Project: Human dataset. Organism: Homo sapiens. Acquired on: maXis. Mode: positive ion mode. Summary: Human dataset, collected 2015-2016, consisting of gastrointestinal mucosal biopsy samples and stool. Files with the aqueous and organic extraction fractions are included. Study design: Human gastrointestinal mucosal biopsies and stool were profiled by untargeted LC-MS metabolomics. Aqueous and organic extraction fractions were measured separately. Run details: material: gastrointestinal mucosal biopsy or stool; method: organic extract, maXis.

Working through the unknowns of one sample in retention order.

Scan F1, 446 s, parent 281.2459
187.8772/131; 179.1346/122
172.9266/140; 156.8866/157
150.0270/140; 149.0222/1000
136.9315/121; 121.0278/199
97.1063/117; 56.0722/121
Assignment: Tentative composition C18H33O2+. This scan alone may not settle the call. Much of the strong signal is not assigned to this ion.

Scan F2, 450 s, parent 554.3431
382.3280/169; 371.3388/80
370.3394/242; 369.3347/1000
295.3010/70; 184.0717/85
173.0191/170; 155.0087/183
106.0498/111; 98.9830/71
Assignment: Likely the lipid LPS 20:0 (C26H52NO9P, [M+H]+).
Assigned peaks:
- m/z 98.9830 H4O4P+
- m/z 106.0498 C3H8NO3+
- m/z 155.0087 C3H8O5P+
- m/z 173.0191 C3H10O6P+
- m/z 184.0717 C5H15NO4P+
- m/z 369.3347 C23H45O3+
- m/z 382.3280 C23H44NO3+

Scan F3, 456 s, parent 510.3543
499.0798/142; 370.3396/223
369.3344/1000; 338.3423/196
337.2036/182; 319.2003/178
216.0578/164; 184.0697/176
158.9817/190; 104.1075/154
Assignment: Tentative composition C25H53NO7P+.

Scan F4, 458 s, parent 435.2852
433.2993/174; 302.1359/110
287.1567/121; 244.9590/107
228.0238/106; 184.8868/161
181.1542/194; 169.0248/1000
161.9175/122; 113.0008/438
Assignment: Tentative composition C22H44O6P+. This scan alone may not settle the call.

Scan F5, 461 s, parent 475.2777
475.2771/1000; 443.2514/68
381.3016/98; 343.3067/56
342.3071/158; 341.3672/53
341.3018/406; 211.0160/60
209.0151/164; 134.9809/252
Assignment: Likely formula C22H45O7P ([M+Na]+, ion C22H45NaO7P+). Likely class: Glycerophospholipids.
Assigned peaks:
- m/z 134.9809 CH5NaO4P+
- m/z 341.3018 C21H41O3+
- m/z 443.2514 C21H41NaO6P+ loss of CH4O
- m/z 475.2771 C22H45NaO7P+ precursor
Candidates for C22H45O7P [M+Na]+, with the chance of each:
- CCCCCCCCCCCCCCCCCC(=O)OCC(O)COP(=O)(O)OC: 44%
- (2-methoxy-3-phosphonooxypropyl) octadecanoate, CCCCCCCCCCCCCCCCCC(=O)OCC(COP(=O)(O)O)OC: 3%
- none of these: 53%

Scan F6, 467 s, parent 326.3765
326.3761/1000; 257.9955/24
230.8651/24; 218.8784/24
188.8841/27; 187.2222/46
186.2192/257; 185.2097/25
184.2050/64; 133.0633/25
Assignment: Tentative composition C22H48N+.

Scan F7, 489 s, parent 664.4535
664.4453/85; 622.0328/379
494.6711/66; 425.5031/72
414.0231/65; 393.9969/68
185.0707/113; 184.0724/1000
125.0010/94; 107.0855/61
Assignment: Tentative composition C34H67NO9P+. Likely class: Glycerophospholipids.
Assigned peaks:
- m/z 107.0855 C8H11+
- m/z 184.0724 C5H15NO4P+
- m/z 664.4453 C34H67NO9P+ precursor

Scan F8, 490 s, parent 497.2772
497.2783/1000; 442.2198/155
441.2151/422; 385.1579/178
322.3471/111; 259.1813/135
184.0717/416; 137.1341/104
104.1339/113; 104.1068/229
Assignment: Neutral losses: C4H8 to 441.2151. By mass alone: 104.1068 C5H14NO+. Commonly read as 104.1068 (choline), though other structures fit. No confident formula. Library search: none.

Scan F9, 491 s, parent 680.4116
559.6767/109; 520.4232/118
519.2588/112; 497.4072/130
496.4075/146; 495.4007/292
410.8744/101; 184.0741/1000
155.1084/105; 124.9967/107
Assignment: Tentatively the lipid PS 27:1;O (C33H62NO11P, [M+H]+). This scan alone may not settle the call.
Assigned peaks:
- m/z 184.0741 C12H10NO+
- m/z 495.4007 C30H55O5+
- m/z 496.4075 C26H59NO5P+
- m/z 497.4072 C30H58O3P+
- m/z 519.2588 C24H42NO9P+•

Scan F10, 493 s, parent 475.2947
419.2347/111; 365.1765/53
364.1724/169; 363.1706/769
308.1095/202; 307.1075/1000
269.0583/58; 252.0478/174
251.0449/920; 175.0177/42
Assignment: Likely formula C28H43O4P ([M+H]+, ion C28H44O4P+).
Assigned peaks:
- m/z 251.0449 C12H12O4P+
- m/z 307.1075 C16H20O4P+
- m/z 363.1706 C20H28O4P+
Candidates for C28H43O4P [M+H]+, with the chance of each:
- bis(2,4-ditert-butylphenyl) hydrogen phosphate, CC(C)(C)c1ccc(OP(=O)(O)Oc2ccc(C(C)(C)C)cc2C(C)(C)C)c(C(C)(C)C)c1: 30%
- bis(2,6-ditert-butylphenyl) hydrogen phosphate, CC(C)(C)c1cccc(C(C)(C)C)c1OP(=O)(O)Oc1c(C(C)(C)C)cccc1C(C)(C)C: 7%
- CC(C)(C)CC(C)(C)c1ccc(OP(=O)(O)Oc2ccc(C(C)(C)CC(C)(C)C)cc2)cc1: 4%
- bis(3,5-ditert-butylphenyl) hydrogen phosphate, CC(C)(C)c1cc(OP(=O)(O)Oc2cc(C(C)(C)C)cc(C(C)(C)C)c2)cc(C(C)(C)C)c1: 3%
- none of these: 56%

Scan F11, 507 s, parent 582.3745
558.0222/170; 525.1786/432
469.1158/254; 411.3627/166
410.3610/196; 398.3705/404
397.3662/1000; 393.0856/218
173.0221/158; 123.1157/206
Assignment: Likely the lipid LPS 22:0 (C28H56NO9P, [M+H]+).

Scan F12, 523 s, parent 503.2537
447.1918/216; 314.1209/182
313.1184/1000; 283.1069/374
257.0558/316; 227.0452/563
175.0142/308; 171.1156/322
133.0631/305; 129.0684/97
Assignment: Tentative composition C28H40O6P+.
Assigned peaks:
- m/z 129.0684 C10H9+
- m/z 133.0631 C9H9O+
- m/z 171.1156 C13H15+
- m/z 175.0142 C6H8O4P+
- m/z 227.0452 C10H12O4P+
- m/z 257.0558 C11H14O5P+
- m/z 283.1069 C14H20O4P+
- m/z 313.1184 C15H22O5P+
- m/z 447.1918 C24H32O6P+ loss of C4H8

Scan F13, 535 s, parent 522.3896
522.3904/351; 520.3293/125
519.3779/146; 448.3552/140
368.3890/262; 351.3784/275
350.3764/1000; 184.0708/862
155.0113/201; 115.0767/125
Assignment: Tentative composition C27H57NO6P+.

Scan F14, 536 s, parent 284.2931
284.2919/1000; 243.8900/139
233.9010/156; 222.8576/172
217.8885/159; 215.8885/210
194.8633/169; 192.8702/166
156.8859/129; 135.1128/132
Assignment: Tentative composition C18H38NO+. Much of the strong signal is not assigned to this ion.

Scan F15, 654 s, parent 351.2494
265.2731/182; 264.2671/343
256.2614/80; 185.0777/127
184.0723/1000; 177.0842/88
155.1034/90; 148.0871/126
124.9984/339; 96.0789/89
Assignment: No confident formula. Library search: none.

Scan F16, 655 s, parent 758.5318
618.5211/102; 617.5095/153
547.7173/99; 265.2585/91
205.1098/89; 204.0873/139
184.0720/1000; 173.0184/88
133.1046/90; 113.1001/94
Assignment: Tentative composition C41H77NO9P+. Likely class: Glycerophospholipids.
Assigned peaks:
- m/z 184.0720 C5H15NO4P+
- m/z 617.5095 C39H69O5+
- m/z 618.5211 C35H73NO5P+

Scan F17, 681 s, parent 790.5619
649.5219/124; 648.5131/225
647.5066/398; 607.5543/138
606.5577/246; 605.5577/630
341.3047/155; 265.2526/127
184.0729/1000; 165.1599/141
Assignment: No confident formula. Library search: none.

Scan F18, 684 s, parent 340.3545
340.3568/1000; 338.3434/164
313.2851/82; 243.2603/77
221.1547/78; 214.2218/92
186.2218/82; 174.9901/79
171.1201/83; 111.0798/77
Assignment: Tentative composition C22H46NO+. This scan alone may not settle the call.

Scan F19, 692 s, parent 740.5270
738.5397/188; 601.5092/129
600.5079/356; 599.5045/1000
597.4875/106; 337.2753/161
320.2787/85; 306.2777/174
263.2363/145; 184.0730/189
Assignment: Neutral losses: C2H8NO4P to 599.5045. No confident formula. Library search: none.

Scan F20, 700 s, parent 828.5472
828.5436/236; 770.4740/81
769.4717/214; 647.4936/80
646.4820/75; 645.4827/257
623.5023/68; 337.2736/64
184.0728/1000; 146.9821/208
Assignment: Tentatively the lipid PC 40:9 (C48H78NO8P, [M+H]+).
Assigned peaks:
- m/z 184.0728 C5H15NO4P+
- m/z 337.2736 C21H37O3+
- m/z 623.5023 C41H67O4+
- m/z 646.4820 C42H64NO4+
- m/z 828.5436 C48H79NO8P+ precursor

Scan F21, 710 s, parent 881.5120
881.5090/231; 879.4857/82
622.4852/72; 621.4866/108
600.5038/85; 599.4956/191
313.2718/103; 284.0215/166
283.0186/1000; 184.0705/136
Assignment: Likely formula C45H79O13P ([M+Na]+, ion C45H79NaO13P+).
Assigned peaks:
- m/z 313.2718 C19H37O3+
- m/z 599.4956 C37H68NaO4+
- m/z 621.4866 C41H65O4+
- m/z 881.5090 C45H79NaO13P+ precursor

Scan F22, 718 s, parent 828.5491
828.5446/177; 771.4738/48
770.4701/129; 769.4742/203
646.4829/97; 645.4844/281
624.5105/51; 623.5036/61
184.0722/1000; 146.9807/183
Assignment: Likely the lipid PC 40:9 (C48H78NO8P, [M+H]+).
Assigned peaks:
- m/z 184.0722 C5H15NO4P+
- m/z 769.4742 C45H70O8P+ loss of C3H9N
- m/z 770.4701 C44H69NO8P+ loss of C4H10
- m/z 828.5446 C48H79NO8P+ precursor

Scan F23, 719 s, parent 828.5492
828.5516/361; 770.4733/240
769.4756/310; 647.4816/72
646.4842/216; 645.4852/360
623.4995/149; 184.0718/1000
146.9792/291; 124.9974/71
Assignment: Tentative composition C46H80NNaO8P+. Likely class: Glycerophospholipids.
Assigned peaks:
- m/z 769.4756 C43H71NaO8P+ loss of C3H9N
- m/z 828.5516 C46H80NNaO8P+ precursor

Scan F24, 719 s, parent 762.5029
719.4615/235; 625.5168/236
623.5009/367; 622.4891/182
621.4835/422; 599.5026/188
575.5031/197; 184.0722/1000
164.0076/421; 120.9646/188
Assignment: Tentative composition C41H74NNaO8P+.
Assigned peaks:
- m/z 164.0076 C2H8NNaO4P+
- m/z 599.5026 C39H67O4+
- m/z 719.4615 C39H69NaO8P+ loss of C2H5N

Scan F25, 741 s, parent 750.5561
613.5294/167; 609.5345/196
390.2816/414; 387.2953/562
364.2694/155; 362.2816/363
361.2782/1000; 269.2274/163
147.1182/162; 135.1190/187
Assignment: Neutral losses: C2H8NO4P to 609.5345. No confident formula. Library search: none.

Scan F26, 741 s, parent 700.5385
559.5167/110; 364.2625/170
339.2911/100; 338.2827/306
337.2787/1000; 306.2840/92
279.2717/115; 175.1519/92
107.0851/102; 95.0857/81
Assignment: Neutral losses: C2H8NO4P to 559.5167. By mass alone: 107.0851 C8H11+, 95.0857 C7H11+. No confident formula. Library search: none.

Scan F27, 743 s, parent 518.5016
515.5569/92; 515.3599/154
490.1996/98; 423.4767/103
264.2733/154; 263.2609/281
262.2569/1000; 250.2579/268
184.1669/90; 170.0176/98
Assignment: No confident formula. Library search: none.

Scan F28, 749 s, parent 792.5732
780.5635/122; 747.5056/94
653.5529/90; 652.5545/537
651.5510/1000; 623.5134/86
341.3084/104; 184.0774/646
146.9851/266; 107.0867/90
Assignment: Tentative composition C42H83NO10P+. Likely class: Glycerophospholipids.
Assigned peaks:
- m/z 623.5134 C38H72O4P+
- m/z 651.5510 C40H75O6+

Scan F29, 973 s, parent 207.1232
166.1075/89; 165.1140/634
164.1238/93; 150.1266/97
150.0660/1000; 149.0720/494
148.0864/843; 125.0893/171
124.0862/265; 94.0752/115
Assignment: Likely formula C10H14N4O ([M+H]+, ion C10H15N4O+). This scan alone may not settle the call.
Assigned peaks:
- m/z 124.0862 C6H10N3+ loss of C4H5NO
- m/z 148.0864 C8H10N3+ loss of C2H5NO
- m/z 150.0660 C7H8N3O+ loss of C3H7N

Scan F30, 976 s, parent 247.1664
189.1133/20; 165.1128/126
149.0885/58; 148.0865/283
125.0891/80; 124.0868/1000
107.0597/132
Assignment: Tentative composition C12H19N6+.
Assigned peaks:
- m/z 107.0597 C6H7N2+
- m/z 124.0868 C6H10N3+
- m/z 148.0865 C8H10N3+ loss of C4H9N3
- m/z 165.1128 C8H13N4+ loss of C4H6N2

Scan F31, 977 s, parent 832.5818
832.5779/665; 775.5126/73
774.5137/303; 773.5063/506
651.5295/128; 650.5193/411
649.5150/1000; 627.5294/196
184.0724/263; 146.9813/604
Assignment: Tentative composition C46H84NNaO8P+. Likely class: Glycerophospholipids.
Assigned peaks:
- m/z 146.9813 C2H5NaO4P+
- m/z 773.5063 C43H75NaO8P+ loss of C3H9N
- m/z 774.5137 C43H76NaO8P+•
- m/z 832.5779 C46H84NNaO8P+ precursor
